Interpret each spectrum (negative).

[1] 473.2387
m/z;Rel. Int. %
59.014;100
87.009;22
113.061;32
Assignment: Best ion formula, uncertain: C23H37O10-. Another ion of the same compound would help confirm this. Estimated probability 0.69. The spectrum may be mixed. It comes off at 2.2 min. CE 30.
Annotated peaks: 113.061: C6H9O2-; 87.009: C3H3O3-; 59.014: C2H3O2-

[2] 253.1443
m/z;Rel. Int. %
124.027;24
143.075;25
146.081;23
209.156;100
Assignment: Ion formula C14H21O4-; adduct and structure open. A better scan would help confirm this. The spectrum may be mixed. It comes off at 2.2 min. CE 30.

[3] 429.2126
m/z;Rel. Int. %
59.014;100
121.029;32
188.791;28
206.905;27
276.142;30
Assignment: Best ion formula, uncertain: C21H33O9-. A better scan would help confirm this. Estimated probability 0.81. The spectrum may be mixed. It comes off at 2.2 min. CE 30.
Annotated peaks: 121.029: C7H5O2-; 59.014: C2H3O2-

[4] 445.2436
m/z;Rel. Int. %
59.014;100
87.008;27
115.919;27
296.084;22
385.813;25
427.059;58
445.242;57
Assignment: Best ion formula, uncertain: C22H37O9-. A better scan would help confirm this. The spectrum may be mixed. It comes off at 2.2 min. CE 30.

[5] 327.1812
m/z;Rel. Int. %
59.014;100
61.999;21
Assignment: Ion formula C17H27O6-; adduct and structure open. A better scan would help confirm this. Estimated probability 0.94. The spectrum may be mixed. It comes off at 2.2 min. CE 30.
Annotated peaks: 59.014: C2H3O2-

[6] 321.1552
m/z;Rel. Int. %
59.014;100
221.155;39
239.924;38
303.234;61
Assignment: Ion formula C14H25O8-; adduct and structure open. A better scan would help confirm this. The spectrum may be mixed. It comes off at 2.2 min. CE 30.

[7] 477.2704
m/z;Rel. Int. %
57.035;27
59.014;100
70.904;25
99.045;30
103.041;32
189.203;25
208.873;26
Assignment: Best ion formula, uncertain: C23H41O10-. Another ion of the same compound would help confirm this. Estimated probability 0.51. The spectrum may be mixed. It comes off at 2.2 min. CE 30.
Annotated peaks: 103.041: C4H7O3-; 99.045: C5H7O2-; 59.014: C2H3O2-; 57.035: C3H5O-

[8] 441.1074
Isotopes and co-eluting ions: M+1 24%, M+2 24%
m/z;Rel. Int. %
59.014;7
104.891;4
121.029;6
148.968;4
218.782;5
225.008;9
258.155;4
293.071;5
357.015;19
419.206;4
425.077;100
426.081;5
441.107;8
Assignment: Tentative formulas, best first: C17H21N4O8S- (score 0.14, explains 67%). It comes off at 2.2 min. CE 30.

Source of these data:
Organism or sample type: Caenorhabditis elegans
Mass spectrometer: Thermo Orbitrap ID-X Tribrid
Preparation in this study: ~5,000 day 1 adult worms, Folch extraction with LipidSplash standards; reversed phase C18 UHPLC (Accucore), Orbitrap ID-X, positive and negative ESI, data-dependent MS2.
Time: day 1 adult
Method: negative mode lipidomics, C18
Medium: NGM plates with OP50, 51 mM NaCl
Genotype: wild type
Material: whole worms (day 1 adults)
Study: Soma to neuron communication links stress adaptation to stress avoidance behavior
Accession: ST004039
